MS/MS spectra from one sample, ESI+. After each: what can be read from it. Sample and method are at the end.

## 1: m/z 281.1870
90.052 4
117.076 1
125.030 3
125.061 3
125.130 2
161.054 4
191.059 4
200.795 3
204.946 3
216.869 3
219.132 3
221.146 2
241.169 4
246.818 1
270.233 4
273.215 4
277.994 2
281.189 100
Ion formula probably C18H26NaO+. Another ion of the same compound would help confirm this. RT = 430 s

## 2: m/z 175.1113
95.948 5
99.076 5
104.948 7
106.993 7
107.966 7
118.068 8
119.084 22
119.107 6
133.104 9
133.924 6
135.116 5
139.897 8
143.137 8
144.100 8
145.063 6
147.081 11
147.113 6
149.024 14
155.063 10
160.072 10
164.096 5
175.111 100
Ion formula probably C12H15O+. RT = 432 s

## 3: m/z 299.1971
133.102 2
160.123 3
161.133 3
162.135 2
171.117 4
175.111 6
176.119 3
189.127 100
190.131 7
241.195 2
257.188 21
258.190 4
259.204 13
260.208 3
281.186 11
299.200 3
Precursor loses H2O to 281.186. Formula candidates: C15H27N2O4+ 0.82. Top candidate: [M+H]+ of C15H26N2O4. If C15H27N2O4+: peaks explained: 281.186 C15H25N2O3+, 189.127 C13H17O+, 175.111 C12H15O+, 171.117 C13H15+. RT = 432 s

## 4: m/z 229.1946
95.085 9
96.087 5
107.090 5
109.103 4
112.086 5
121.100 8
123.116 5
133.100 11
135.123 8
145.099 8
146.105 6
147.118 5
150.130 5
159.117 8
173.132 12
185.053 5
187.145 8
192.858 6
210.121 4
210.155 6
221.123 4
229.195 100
Ion formula probably C17H25+. RT = 434 s

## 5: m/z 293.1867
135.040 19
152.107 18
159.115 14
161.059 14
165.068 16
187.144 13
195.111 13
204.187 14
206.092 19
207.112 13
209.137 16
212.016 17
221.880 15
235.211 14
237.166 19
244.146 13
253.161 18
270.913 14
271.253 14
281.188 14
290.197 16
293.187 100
Ion formula C19H26NaO+; adduct and structure open. Another ion of the same compound would help confirm this. Much of the strong signal is not assigned to this ion. RT = 434 s

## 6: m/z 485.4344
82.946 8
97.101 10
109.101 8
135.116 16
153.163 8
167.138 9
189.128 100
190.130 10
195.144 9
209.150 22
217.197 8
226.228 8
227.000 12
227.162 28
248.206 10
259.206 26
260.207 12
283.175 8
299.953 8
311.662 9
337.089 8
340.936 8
Small ions: 153.163 C11H21+, 97.101 C7H13+. RT = 435 s

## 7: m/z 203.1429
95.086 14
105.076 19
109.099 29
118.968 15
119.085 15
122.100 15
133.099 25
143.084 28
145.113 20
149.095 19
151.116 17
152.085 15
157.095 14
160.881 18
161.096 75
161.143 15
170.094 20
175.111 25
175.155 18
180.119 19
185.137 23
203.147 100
Precursor loses C2H4 to 175.111, C3H6 to 161.096. Small ions: 119.085 C9H11+, 95.086 C7H11+. RT = 439 s

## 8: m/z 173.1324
87.923 2
90.101 2
91.055 3 C7H7+ (loss of C6H10)
114.018 2
116.063 3
116.971 2
119.085 2 C9H11+ (loss of C4H6)
129.070 2
130.982 1
131.085 56 C10H11+ (loss of C3H6)
131.927 1
132.089 8
133.100 4 C10H13+ (loss of C3H4)
148.973 1
151.940 2
154.967 2
173.133 100 precursor
Ion formula probably C13H17+. Confidence 0.85. RT = 444 s

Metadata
Source given for the study: Homo sapiens
Instrument: maXis
Study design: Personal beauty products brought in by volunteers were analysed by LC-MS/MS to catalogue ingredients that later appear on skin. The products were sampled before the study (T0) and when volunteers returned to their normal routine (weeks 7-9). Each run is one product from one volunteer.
Method: UPLC-Q-TOF maXis positive mode
Material: personal beauty product
Data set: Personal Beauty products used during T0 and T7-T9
